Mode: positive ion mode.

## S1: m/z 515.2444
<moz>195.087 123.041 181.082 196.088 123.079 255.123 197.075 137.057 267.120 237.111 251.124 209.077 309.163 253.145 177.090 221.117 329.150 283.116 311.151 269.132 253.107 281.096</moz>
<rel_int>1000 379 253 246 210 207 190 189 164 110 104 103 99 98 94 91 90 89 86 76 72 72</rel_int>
<annotation>"" "" "" "" "C6H9N3+•" "" "" "" "" "" "" "" "" "C15H17N4+" "C11H13O2+" "C13H17O3+" "" "" "" "" "" ""</annotation>
Interpretation: Ion formula probably C21H35N6O9+. The call may need more than this one scan. (p = 0.64). It comes off at 7.5 min.

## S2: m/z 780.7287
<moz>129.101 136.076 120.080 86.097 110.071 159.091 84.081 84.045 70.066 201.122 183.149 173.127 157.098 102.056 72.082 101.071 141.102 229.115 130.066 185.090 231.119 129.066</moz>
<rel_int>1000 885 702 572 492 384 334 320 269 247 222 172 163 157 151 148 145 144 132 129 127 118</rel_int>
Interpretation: Fragments with one fitting formula: 141.102 C7H13N2O+, 136.076 C8H10NO+, 129.066 C5H9N2O2+, 120.080 C8H10N+, 110.071 C5H8N3+, 101.071 C4H9N2O+. It comes off at 4.8 min.

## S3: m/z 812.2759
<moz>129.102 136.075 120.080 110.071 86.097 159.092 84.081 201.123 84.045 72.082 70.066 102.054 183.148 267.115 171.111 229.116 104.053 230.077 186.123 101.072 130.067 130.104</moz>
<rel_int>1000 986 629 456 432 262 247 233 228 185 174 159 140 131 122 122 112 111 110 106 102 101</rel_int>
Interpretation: Fragments with one fitting formula: 159.092 C10H11N2+, 129.102 C6H13N2O+, 110.071 C5H8N3+, 102.054 C4H8NO2+. It comes off at 4.8 min.

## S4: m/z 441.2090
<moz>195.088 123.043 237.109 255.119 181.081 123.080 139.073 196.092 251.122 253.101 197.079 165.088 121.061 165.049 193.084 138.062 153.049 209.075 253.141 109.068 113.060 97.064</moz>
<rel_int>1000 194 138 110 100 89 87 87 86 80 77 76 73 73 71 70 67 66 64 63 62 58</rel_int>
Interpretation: Fragments with one fitting formula: 123.080 C8H11O+, 97.064 C6H9O+. It comes off at 7.0 min.

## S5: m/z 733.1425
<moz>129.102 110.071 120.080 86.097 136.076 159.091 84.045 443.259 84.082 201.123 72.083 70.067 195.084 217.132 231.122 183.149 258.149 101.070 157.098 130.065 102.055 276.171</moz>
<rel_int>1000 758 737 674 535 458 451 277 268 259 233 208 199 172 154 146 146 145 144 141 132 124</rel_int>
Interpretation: Fragments with one fitting formula: 159.091 C10H11N2+, 130.065 C9H8N+, 129.102 C6H13N2O+, 110.071 C5H8N3+. It comes off at 4.7 min.

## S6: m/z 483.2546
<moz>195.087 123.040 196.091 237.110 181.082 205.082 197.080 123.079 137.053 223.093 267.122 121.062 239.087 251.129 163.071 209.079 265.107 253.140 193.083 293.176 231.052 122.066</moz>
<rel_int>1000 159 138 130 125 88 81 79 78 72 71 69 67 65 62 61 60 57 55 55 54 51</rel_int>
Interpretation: Unassigned. It comes off at 7.0 min.

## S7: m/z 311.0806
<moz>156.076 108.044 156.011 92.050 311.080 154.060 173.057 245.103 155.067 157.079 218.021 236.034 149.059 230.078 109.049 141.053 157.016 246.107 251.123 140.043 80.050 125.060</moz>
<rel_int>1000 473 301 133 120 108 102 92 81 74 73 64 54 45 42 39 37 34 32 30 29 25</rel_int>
<annotation>"C6H10N3O2+ (piece *Nc1cc(OC)nc(OC)n1)" "C6H6NO+" "C6H6NO2S+ (piece *S(=O)(=O)c1ccc(N)cc1)" "C6H6N+ (piece *c1ccc(N)cc1)" "C12H15N4O4S+ (precursor)" "C6H8N3O2+ (piece *Nc1cc(OC)nc(OC)n1)" "C9H7N3O+•" "C12H13N4O2+ loss of H2O2S" "" "" "" "" "C9H9O2+ loss of C3H6N4O2S" "" "" "" "" "" "" "" "" ""</annotation>
Interpretation: [M+H]+ of C12H14N4O4S, probably Sulfadimethoxine, COc1cc(NS(=O)(=O)c2ccc(N)cc2)nc(OC)n1. (p = 0.78). It comes off at 3.9 min.
Candidates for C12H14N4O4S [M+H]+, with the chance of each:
- 0.78 Sulfadimethoxine, COc1cc(NS(=O)(=O)c2ccc(N)cc2)nc(OC)n1
- 0.09 sulphamoprine, COc1cc(OC)nc(NS(=O)(=O)c2ccc(N)cc2)n1
- 0.05 Sulfadoxine, COc1ncnc(NS(=O)(=O)c2ccc(N)cc2)c1OC
- 0.08 something else

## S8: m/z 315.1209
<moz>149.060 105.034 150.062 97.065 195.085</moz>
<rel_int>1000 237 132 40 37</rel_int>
<annotation>"C9H9O2+ (piece *CCOC(=O)c1ccccc1)" "C7H5O+ benzoyl" "" "" ""</annotation>
Interpretation: [M+H]+ of C18H18O5, probably Diethylene glycol dibenzoate, O=C(OCCOCCOC(=O)c1ccccc1)c1ccccc1. (p = 0.72). It comes off at 1.2 min.
Candidates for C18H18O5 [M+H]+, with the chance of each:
- 0.72 Diethylene glycol dibenzoate, O=C(OCCOCCOC(=O)c1ccccc1)c1ccccc1
- 0.28 something else

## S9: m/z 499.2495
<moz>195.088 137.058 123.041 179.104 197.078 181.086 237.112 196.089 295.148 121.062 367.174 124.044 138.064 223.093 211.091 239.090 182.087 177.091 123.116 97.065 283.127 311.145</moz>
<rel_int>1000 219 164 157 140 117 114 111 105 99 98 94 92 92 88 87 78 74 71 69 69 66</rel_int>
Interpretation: Ion formula probably C23H40NaO10+. It comes off at 5.9 min.

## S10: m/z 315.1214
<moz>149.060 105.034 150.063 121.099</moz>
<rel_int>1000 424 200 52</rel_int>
<annotation>"C9H9O2+ (piece *CCOC(=O)c1ccccc1)" "C7H5O+ benzoyl" "" ""</annotation>
Interpretation: [M+H]+ of C18H18O5, probably Diethylene glycol dibenzoate, O=C(OCCOCCOC(=O)c1ccccc1)c1ccccc1. (p = 0.72). It comes off at 0.7 min.
Candidates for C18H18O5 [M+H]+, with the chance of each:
- 0.72 Diethylene glycol dibenzoate, O=C(OCCOCCOC(=O)c1ccccc1)c1ccccc1
- 0.28 something else

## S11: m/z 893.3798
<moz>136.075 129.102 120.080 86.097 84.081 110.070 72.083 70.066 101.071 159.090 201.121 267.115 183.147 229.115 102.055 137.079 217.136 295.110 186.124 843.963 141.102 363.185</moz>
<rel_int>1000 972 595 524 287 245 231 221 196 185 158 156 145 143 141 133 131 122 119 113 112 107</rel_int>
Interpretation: Fragments with one fitting formula: 141.102 C7H13N2O+, 102.055 C4H8NO2+, 101.071 C4H9N2O+, 86.097 C5H12N+. It comes off at 4.8 min.

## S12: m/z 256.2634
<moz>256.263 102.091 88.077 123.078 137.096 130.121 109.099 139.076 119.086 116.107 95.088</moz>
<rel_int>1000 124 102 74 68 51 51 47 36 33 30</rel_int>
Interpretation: Composition C16H34NO+; not identified further. A better scan would help confirm this. It comes off at 7.8 min.

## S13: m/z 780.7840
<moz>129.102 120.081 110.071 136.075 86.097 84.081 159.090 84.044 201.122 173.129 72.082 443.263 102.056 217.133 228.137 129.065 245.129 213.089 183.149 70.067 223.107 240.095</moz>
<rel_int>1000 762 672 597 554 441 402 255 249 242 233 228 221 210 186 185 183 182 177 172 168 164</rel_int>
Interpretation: Fragments with one fitting formula: 136.075 C8H10NO+, 129.102 C6H13N2O+, 120.081 C8H10N+, 110.071 C5H8N3+, 84.044 C4H6NO+. It comes off at 4.7 min.

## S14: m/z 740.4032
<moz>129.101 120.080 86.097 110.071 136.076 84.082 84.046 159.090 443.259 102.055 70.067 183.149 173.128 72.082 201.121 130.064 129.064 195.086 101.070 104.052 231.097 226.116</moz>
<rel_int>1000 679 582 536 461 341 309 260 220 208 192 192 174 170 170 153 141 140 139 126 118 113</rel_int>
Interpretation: Fragments with one fitting formula: 173.128 C8H17N2O2+, 136.076 C8H10NO+, 120.080 C8H10N+, 110.071 C5H8N3+, 86.097 C5H12N+. It comes off at 4.8 min.

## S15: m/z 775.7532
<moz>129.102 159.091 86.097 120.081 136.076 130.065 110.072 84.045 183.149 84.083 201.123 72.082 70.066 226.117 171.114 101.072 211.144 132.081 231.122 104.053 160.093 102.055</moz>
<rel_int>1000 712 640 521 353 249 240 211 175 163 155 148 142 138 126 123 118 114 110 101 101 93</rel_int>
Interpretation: Fragments with one fitting formula: 159.091 C10H11N2+, 136.076 C8H10NO+, 132.081 C9H10N+, 130.065 C9H8N+, 129.102 C6H13N2O+, 120.081 C8H10N+, 102.055 C4H8NO2+. It comes off at 5.1 min.

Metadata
Mass spectrometer: maXis
Run type: blank
Project: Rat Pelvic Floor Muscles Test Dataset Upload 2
Tags: rat, pelvic floor muscles, pregnancy
Repository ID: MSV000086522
